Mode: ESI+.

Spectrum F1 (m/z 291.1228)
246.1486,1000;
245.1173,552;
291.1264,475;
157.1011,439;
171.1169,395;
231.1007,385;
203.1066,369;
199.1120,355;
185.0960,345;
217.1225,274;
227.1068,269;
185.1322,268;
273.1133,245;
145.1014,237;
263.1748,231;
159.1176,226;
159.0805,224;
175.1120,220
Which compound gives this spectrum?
Composition C16H19O5+; not identified further. Retention 4.6 min.
Assigned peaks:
- 145.1014 C11H13+
- 157.1011 C12H13+
- 159.0805 C11H11O+
- 159.1176 C12H15+
- 171.1169 C13H15+
- 175.1120 C12H15O+
- 185.0960 C13H13O+
- 185.1322 C14H17+
- 199.1120 C14H15O+ (loss of C2H4O4)
- 203.1066 C13H15O2+ (loss of C3H4O3)
- 217.1225 C14H17O2+ (loss of C2H2O3)
- 227.1068 C15H15O2+ (loss of CH2O2 + H2O)
- 245.1173 C15H17O3+ (loss of CH2O2)
- 273.1133 C16H17O4+ (loss of H2O)
- 291.1264 C16H19O5+ precursor

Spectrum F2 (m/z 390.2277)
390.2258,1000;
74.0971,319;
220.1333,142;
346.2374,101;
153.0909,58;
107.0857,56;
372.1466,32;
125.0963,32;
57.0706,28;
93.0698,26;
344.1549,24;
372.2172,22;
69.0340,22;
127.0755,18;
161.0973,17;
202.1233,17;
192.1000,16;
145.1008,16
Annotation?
Small ions: 127.0755 C7H11O2+, 125.0963 C8H13O+, 107.0857 C8H11+, 93.0698 C7H9+, 74.0971 C4H12N+, 69.0340 C4H5O+. Retention 4.0 min.

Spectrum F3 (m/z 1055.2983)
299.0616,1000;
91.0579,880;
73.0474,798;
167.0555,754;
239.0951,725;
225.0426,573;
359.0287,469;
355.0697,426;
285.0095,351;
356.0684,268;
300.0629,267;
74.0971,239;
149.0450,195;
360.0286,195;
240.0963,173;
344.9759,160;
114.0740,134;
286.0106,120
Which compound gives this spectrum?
Likely siloxane background ion. Retention 11.1 min.

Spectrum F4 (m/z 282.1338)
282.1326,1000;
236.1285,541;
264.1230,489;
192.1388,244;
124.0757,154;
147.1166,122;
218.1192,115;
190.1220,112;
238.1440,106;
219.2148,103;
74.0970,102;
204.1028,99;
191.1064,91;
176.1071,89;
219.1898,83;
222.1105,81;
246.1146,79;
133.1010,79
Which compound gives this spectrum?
Candidate ion formulas, none certain: C14H20NO5+ (score 0.93, explains 48%). Top candidate: [M+H]+ of C14H19NO5. Under C14H20NO5+: assigned ions: 264.1230 C14H18NO4+, 238.1440 C13H20NO3+, 236.1285 C13H18NO3+, 218.1192 C13H16NO2+, 204.1028 C12H14NO2+, 192.1388 C12H18NO+, 191.1064 C12H15O2+, 176.1071 C11H14NO+, 147.1166 C11H15+, 133.1010 C10H13+, 124.0757 C7H10NO+, 74.0970 C4H12N+. Precursor loses H2O to 264.1230, CO2 to 238.1440, CH2O2 to 236.1285, CH2O2 + H2O to 218.1192. Retention 3.9 min.

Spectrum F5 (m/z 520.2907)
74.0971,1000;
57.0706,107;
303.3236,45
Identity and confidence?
Candidate ion formulas, none certain: C28H42NO8+ (score 0.44, explains 50%). Small ions: 74.0971 C4H12N+. Retention 7.9 min.

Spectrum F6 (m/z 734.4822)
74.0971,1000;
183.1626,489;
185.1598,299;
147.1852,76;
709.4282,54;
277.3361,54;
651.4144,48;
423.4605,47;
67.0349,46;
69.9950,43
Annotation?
Candidate ion formulas, none certain: C34H73NO13P+ (score 0.13, explains 50%). Small ions: 74.0971 C4H12N+. Retention 9.8 min.

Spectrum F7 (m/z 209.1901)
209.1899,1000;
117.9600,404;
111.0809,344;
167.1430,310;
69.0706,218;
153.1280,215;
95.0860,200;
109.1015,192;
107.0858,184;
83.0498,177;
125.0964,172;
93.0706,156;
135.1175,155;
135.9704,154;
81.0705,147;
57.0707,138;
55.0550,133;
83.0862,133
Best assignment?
Ion C14H25O+, likely [M+H]+ of C14H24O; structure open. Retention 10.1 min.
Assigned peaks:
- 55.0550 C4H7+
- 57.0707 C4H9+
- 69.0706 C5H9+
- 81.0705 C6H9+
- 83.0498 C5H7O+
- 83.0862 C6H11+
- 93.0706 C7H9+
- 95.0860 C7H11+
- 107.0858 C8H11+
- 109.1015 C8H13+
- 111.0809 C7H11O+ (loss of C7H14)
- 125.0964 C8H13O+ (loss of C6H12)
- 135.1175 C10H15+ (loss of C4H10O)
- 153.1280 C10H17O+ (loss of C4H8)
- 167.1430 C11H19O+ (loss of C3H6)
- 209.1899 C14H25O+ precursor

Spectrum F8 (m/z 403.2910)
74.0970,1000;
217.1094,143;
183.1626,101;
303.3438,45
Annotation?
Candidate ion formulas, none certain: C19H39N4O5+ (score 0.13, explains 65%). Small ions: 74.0970 C4H12N+. Retention 8.3 min.

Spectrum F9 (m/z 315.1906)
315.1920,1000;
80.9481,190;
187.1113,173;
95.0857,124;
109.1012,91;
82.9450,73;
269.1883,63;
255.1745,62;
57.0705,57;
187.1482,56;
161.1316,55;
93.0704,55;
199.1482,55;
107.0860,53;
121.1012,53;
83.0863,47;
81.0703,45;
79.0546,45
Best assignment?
Small ions: 121.1012 C9H13+, 109.1012 C8H13+, 107.0860 C8H11+, 95.0857 C7H11+, 93.0704 C7H9+, 81.0703 C6H9+, 79.0546 C6H7+, 57.0705 C4H9+. Retention 10.2 min.

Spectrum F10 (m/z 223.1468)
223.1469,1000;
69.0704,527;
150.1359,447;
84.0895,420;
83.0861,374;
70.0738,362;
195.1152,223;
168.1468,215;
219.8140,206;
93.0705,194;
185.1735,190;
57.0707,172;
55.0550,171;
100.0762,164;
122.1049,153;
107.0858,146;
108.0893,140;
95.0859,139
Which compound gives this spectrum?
Precursor loses C2H4 to 195.1152. Small ions: 107.0858 C8H11+, 95.0859 C7H11+, 93.0705 C7H9+, 83.0861 C6H11+, 69.0704 C5H9+. Retention 8.7 min.

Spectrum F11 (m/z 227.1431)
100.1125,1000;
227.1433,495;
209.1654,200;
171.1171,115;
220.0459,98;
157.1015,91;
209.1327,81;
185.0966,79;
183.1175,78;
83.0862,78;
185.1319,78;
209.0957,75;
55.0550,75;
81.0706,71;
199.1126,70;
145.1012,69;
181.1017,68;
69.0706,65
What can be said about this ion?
Best ion formula, uncertain: C16H19O+. Another ion of the same compound would help confirm this. Retention 9.6 min.

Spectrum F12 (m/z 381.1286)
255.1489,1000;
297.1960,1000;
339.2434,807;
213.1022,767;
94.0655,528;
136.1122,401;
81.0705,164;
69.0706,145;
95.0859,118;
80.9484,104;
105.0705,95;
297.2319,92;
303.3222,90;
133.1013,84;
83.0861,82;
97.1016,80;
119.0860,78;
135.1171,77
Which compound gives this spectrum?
Small ions: 136.1122 C9H14N+, 135.1171 C10H15+, 133.1013 C10H13+, 119.0860 C9H11+, 105.0705 C8H9+, 97.1016 C7H13+, 95.0859 C7H11+, 94.0655 C6H8N+, 83.0861 C6H11+, 81.0705 C6H9+, 69.0706 C5H9+. Retention 10.3 min.

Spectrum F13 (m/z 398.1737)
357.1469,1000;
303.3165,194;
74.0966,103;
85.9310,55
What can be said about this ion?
Best ion formula, uncertain: C22H20N7O+. Retention 12.6 min.
Assigned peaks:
- 357.1469 C20H17N6O+ (loss of C2H3N)

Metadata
Source given for the study: environmental samples
MS platform: Q Exactive HF
Preparation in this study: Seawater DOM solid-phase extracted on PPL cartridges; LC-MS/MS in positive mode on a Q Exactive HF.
Sample: setting: ocean cast 67; material: seawater dissolved organic matter; method: LC-MS/MS positive mode, Q Exactive HF; extract: PPL solid-phase extraction
Study: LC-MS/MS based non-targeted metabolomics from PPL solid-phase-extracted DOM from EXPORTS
